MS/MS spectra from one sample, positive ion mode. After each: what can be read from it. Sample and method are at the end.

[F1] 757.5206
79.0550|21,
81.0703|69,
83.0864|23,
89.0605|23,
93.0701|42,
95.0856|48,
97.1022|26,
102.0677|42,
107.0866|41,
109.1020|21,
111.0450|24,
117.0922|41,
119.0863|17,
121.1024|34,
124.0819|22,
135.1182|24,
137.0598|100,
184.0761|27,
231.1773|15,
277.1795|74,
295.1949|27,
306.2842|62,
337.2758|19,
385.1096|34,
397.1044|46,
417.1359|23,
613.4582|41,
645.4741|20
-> By mass alone: 119.0863 C9H11+, 111.0450 C6H7O2+, 109.1020 C8H13+, 97.1022 C7H13+, 95.0856 C7H11+, 93.0701 C7H9+, 89.0605 C4H9O2+, 83.0864 C6H11+, 81.0703 C6H9+, 79.0550 C6H7+. Commonly read as 89.0605 (polyethylene glycol unit), though other structures fit. Retention 6.2 min.

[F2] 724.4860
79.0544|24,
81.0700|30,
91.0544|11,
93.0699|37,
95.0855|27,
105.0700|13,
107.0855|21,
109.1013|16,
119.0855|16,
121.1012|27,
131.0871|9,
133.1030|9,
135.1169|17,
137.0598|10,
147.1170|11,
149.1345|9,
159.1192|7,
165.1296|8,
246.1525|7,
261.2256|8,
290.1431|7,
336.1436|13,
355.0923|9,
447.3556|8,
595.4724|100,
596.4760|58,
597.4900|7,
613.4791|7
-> Likely CCC=CCC=CCC=CCCCCCCCC(=O)OCC(COP(=O)(O)OC)OC(=O)CCCCCCCC=CCC=CCC=CCC or a close isomer (C40H67O8P, [M+NH4]+). Estimated probability 0.78. Retention 6.2 min.
Fragment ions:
- 613.4791 = C39H65O5+
- 597.4900 = C39H65O4+
- 355.0923 = C16H20O7P+
- 147.1170 = C11H15+
- 137.0598 = C8H9O2+
- 135.1169 = C10H15+
- 119.0855 = C9H11+
- 109.1013 = C8H13+
- 107.0855 = C8H11+
- 105.0700 = C8H9+
- 95.0855 = C7H11+
- 93.0699 = C7H9+
- 91.0544 = C7H7+
- 81.0700 = C6H9+
- 79.0544 = C6H7+
Possible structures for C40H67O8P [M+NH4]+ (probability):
- CCC=CCC=CCC=CCCCCCCCC(=O)OCC(COP(=O)(O)OC)OC(=O)CCCCCCCC=CCC=CCC=CCC: 78%
- something else: 22%

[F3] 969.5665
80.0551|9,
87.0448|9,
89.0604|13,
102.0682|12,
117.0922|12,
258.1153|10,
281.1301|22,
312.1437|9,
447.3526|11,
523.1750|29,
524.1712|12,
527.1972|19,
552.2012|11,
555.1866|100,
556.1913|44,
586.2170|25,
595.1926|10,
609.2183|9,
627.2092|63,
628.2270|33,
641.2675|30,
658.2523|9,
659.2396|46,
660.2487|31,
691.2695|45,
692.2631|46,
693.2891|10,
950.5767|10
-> By mass alone: 89.0604 C4H9O2+, 87.0448 C4H7O2+. Retention 6.3 min.

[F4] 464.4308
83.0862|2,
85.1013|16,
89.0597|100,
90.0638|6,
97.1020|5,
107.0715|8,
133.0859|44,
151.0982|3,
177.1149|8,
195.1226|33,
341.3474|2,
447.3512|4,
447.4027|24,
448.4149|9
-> [M+NH4]+ of C26H54O5; a weak lead is 2-[2-[2-(2-octadecoxyethoxy)ethoxy]ethoxy]ethanol, CCCCCCCCCCCCCCCCCCOCCOCCOCCOCCO or something close to it. Likely class: Organooxygen compounds. Estimated probability 0.69. Retention 6.3 min.
Fragment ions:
- 447.4027 = C26H55O5+
- 195.1226 = C8H19O5+
- 97.1020 = C7H13+
- 85.1013 = C6H13+
Possible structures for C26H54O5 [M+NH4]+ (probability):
- 2-[2-[2-(2-octadecoxyethoxy)ethoxy]ethoxy]ethanol, CCCCCCCCCCCCCCCCCCOCCOCCOCCOCCO: 69%
- something else: 31%

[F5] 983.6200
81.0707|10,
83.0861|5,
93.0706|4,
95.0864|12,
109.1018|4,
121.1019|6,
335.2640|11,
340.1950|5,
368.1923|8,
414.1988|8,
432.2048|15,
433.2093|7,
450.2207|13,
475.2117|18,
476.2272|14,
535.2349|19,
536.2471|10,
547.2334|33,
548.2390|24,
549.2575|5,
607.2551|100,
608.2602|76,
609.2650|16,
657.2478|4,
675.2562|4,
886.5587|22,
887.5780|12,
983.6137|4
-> By mass alone: 95.0864 C7H11+, 81.0707 C6H9+. Retention 6.3 min.

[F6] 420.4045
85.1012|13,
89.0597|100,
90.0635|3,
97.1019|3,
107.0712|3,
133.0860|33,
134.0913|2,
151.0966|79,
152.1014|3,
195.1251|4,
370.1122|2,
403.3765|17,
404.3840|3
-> [M+NH4]+ of C24H50O4; a weak lead is 2-[2-(2-octadecoxyethoxy)ethoxy]ethanol, CCCCCCCCCCCCCCCCCCOCCOCCOCCO or something close to it. Likely class: Organooxygen compounds. Estimated probability 0.66. Retention 6.3 min.
Fragment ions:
- 403.3765 = C24H51O4+
- 151.0966 = C6H15O4+
- 85.1012 = C6H13+
Possible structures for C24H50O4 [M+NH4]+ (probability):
- 2-[2-(2-octadecoxyethoxy)ethoxy]ethanol, CCCCCCCCCCCCCCCCCCOCCOCCOCCO: 66%
- CC(C)CCCCCCCCCCCCCCCOCCOCCOCCO (in silico): 3%
- something else: 31%

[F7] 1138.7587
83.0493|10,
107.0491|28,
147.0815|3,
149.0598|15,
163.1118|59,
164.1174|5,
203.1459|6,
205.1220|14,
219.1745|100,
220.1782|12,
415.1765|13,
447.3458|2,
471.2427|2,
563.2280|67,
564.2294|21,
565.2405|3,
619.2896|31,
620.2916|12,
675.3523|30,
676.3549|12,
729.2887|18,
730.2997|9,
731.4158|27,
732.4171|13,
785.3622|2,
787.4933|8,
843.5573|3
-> Best ion formula, uncertain: C69H104NO12+. Estimated probability 0.55. Retention 6.3 min.
Fragment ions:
- 787.4933 = C52H67O6+
- 731.4158 = C44H59O9+
- 729.2887 = C41H45O12+
- 675.3523 = C40H51O9+
- 415.1765 = C23H27O7+
- 219.1745 = C15H23O+
- 205.1220 = C13H17O2+
- 163.1118 = C11H15O+
- 149.0598 = C9H9O2+
- 107.0491 = C7H7O+
- 83.0493 = C5H7O+
Possible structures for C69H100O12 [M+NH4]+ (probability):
- CC(C)(C)c1cc(CCC(=O)OC(OC(=O)CCc2cc(C(C)(C)C)c(O)c(C(C)(C)C)c2)(OC(=O)CCc2cc(C(C)(C)C)c(O)c(C(C)(C)C)c2)OC(=O)CCc2cc(C(C)(C)C)c(O)c(C(C)(C)C)c2)cc(C(C)(C)C)c1O: 11%
- CC(C)(C)c1cc(CCC(=O)OCC(COC(=O)CCc2cc(C(C)(C)C)c(O)c(C(C)(C)C)c2)(COC(=O)CCc2cc(C(C)(C)C)c(O)c(C(C)(C)C)c2)COC(=O)CCc2cc(C(C)(C)C)c(O)c(C(C)(C)C)c2)ccc1O: 9%
- something else: 80%

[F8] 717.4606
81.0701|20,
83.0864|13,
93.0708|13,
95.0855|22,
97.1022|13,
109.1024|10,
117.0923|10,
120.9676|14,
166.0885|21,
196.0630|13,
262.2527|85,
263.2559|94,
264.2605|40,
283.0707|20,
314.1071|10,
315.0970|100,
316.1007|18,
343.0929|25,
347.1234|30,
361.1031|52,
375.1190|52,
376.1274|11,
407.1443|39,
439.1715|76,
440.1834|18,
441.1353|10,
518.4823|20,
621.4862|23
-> By mass alone: 95.0855 C7H11+, 93.0708 C7H9+, 83.0864 C6H11+, 81.0701 C6H9+. Retention 6.3 min.

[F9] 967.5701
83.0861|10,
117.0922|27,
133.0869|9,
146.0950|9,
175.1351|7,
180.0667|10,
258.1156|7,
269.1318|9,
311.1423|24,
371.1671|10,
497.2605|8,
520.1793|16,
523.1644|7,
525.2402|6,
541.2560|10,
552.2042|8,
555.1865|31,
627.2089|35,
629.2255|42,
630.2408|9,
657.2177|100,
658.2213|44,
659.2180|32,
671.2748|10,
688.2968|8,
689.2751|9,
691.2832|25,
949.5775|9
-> By mass alone: 133.0869 C6H13O3+, 83.0861 C6H11+. Retention 6.3 min.

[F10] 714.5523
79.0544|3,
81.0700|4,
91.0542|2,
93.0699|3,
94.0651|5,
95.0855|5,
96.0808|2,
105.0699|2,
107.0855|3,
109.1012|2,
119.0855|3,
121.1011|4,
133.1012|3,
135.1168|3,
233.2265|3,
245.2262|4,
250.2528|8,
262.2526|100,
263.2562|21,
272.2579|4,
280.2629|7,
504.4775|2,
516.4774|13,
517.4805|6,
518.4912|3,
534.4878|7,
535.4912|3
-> Tentatively the lipid HexCer 34:2;O3 (C40H75NO9, [M+H]+). Estimated probability 0.52. Retention 6.3 min.
Fragment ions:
- 534.4878 = C34H64NO3+
- 516.4774 = C34H62NO2+
- 280.2629 = C18H34NO+
- 262.2526 = C18H32N+
- 250.2528 = C17H32N+
- 245.2262 = C18H29+
- 95.0855 = C7H11+
- 94.0651 = C6H8N+
- 81.0700 = C6H9+

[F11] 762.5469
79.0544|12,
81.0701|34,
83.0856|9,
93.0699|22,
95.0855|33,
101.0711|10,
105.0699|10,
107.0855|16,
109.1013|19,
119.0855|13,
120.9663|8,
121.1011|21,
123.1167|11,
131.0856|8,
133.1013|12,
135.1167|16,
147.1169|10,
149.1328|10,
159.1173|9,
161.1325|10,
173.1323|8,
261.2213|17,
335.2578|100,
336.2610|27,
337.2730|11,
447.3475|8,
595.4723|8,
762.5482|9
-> By mass alone: 173.1323 C13H17+, 161.1325 C12H17+, 159.1173 C12H15+, 149.1328 C11H17+, 147.1169 C11H15+, 135.1167 C10H15+, 133.1013 C10H13+, 131.0856 C10H11+, 123.1167 C9H15+, 119.0855 C9H11+, 109.1013 C8H13+, 107.0855 C8H11+, 105.0699 C8H9+, 101.0711 C4H9N2O+, 95.0855 C7H11+, 93.0699 C7H9+, 83.0856 C6H11+, 81.0701 C6H9+, 79.0544 C6H7+. Retention 6.3 min.

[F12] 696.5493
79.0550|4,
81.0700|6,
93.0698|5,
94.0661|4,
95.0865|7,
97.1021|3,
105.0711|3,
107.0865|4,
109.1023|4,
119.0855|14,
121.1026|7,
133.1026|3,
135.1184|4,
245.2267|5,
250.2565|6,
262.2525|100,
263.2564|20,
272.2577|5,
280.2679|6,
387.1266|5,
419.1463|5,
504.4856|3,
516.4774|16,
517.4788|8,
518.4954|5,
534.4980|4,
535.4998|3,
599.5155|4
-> By mass alone: 119.0855 C9H11+, 95.0865 C7H11+, 93.0698 C7H9+, 81.0700 C6H9+. Retention 6.3 min.

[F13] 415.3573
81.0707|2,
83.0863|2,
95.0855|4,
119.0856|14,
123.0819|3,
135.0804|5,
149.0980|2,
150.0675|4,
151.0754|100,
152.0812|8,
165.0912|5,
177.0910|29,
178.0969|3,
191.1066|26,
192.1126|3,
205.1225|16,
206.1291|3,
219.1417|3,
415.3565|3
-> Best ion formula, uncertain: C28H47O2+. Likely class: Prenol lipids. Estimated probability 0.87. Retention 6.3 min.
Fragment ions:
- 415.3565 = C28H47O2+ (precursor)
- 205.1225 = C13H17O2+
- 191.1066 = C12H15O2+
- 177.0910 = C11H13O2+
- 165.0912 = C10H13O2+
- 151.0754 = C9H11O2+
- 135.0804 = C9H11O+
- 119.0856 = C9H11+
- 95.0855 = C7H11+
Possible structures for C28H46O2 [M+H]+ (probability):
- CC(C)=CCCC(C)CCCC(C)CCCC1(C)CCc2cc(O)c(C)c(C)c2O1: 28%
- CC(C)=CCCC(C)CCCC(C)CCCC1(C)CCc2c(C)c(O)cc(C)c2O1: 13%
- something else: 59%

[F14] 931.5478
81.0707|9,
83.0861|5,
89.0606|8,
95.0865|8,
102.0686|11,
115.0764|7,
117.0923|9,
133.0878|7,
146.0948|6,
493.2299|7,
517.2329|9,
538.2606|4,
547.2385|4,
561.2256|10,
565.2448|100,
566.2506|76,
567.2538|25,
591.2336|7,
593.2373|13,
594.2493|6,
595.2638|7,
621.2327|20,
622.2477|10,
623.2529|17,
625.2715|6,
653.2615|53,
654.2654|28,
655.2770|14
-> By mass alone: 95.0865 C7H11+, 89.0606 C4H9O2+, 81.0707 C6H9+. Retention 6.3 min.

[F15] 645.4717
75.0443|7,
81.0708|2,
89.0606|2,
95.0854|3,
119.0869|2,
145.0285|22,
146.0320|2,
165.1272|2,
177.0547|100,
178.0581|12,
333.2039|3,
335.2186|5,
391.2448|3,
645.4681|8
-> Best ion formula, uncertain: C39H65O7+. This scan alone may not settle the call. Estimated probability 0.84. Retention 6.4 min.
Fragment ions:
- 645.4681 = C39H65O7+ (precursor)
- 177.0547 = C10H9O3+
- 145.0285 = C9H5O2+
- 75.0443 = C3H7O2+
Possible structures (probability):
- COc1cc(C=CC(=O)OCCCCCCCCCCCCCCCCCCCCCCCCCC(=O)OCC(O)CO)ccc1O as [M+H-H2O]+: 20%
- COc1cc(C=CC(=O)OCC2COC(=O)CCCCCCCCCCCCCCCCCCCCCCCCCO2)ccc1O as [M+H]+ (in silico): 8%
- something else: 72%

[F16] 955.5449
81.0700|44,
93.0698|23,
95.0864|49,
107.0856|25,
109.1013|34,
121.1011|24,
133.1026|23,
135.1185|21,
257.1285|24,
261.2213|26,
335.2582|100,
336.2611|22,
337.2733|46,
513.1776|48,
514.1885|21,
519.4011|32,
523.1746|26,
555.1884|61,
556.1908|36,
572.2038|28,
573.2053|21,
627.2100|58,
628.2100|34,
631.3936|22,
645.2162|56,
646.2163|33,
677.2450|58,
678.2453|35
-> By mass alone: 109.1013 C8H13+, 107.0856 C8H11+, 95.0864 C7H11+, 93.0698 C7H9+, 81.0700 C6H9+. Retention 6.4 min.

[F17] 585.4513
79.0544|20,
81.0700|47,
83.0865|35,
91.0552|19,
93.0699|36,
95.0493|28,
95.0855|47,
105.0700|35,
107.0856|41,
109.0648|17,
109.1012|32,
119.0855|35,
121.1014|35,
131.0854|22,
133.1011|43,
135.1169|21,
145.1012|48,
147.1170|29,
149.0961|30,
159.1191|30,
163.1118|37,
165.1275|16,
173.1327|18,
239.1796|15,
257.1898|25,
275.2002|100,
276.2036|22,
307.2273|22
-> Best ion formula, uncertain: C37H61O5+. Retention 6.4 min.
Fragment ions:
- 307.2273 = C19H31O3+
- 275.2002 = C18H27O2+
- 257.1898 = C18H25O+
- 239.1796 = C18H23+
- 173.1327 = C13H17+
- 165.1275 = C11H17O+
- 163.1118 = C11H15O+
- 149.0961 = C10H13O+
- 147.1170 = C11H15+
- 145.1012 = C11H13+
- 135.1169 = C10H15+
- 133.1011 = C10H13+
- 131.0854 = C10H11+
- 119.0855 = C9H11+
- 109.1012 = C8H13+
- 109.0648 = C7H9O+
- 107.0856 = C8H11+
- 105.0700 = C8H9+
- 95.0855 = C7H11+
- 95.0493 = C6H7O+
- 93.0699 = C7H9+
- 91.0552 = C7H7+
- 83.0865 = C6H11+
- 81.0700 = C6H9+
- 79.0544 = C6H7+

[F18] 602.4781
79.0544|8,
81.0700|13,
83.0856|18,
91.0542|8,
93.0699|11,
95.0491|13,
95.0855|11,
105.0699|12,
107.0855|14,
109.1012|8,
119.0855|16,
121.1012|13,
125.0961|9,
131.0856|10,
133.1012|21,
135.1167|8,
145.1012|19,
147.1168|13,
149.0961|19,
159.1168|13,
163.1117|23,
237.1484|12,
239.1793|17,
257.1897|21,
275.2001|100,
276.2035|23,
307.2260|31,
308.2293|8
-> Best ion formula, uncertain: C37H64NO5+. Estimated probability 0.56. Retention 6.4 min.
Fragment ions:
- 307.2260 = C19H31O3+
- 275.2001 = C18H27O2+
- 257.1897 = C18H25O+
- 239.1793 = C18H23+
- 237.1484 = C14H21O3+
- 163.1117 = C11H15O+
- 159.1168 = C12H15+
- 149.0961 = C10H13O+
- 147.1168 = C11H15+
- 145.1012 = C11H13+
- 135.1167 = C10H15+
- 133.1012 = C10H13+
- 131.0856 = C10H11+
- 125.0961 = C8H13O+
- 119.0855 = C9H11+
- 109.1012 = C8H13+
- 107.0855 = C8H11+
- 105.0699 = C8H9+
- 95.0855 = C7H11+
- 95.0491 = C6H7O+
- 93.0699 = C7H9+
- 91.0542 = C7H7+
- 83.0856 = C6H11+
- 81.0700 = C6H9+
- 79.0544 = C6H7+

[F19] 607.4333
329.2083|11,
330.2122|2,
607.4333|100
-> Best ion formula, uncertain: C37H60NaO5+. Retention 6.4 min.
Fragment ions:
- 607.4333 = C37H60NaO5+ (precursor)
- 329.2083 = C19H30NaO3+

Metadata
Organism: Zea mays
Instrument: Q-Exactive
Preparation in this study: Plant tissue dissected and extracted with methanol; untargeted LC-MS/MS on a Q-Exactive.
Extract: methanol
Treatment: untreated control
Material: corn plant tissue
Project: Corn-Bacillus Interaction V
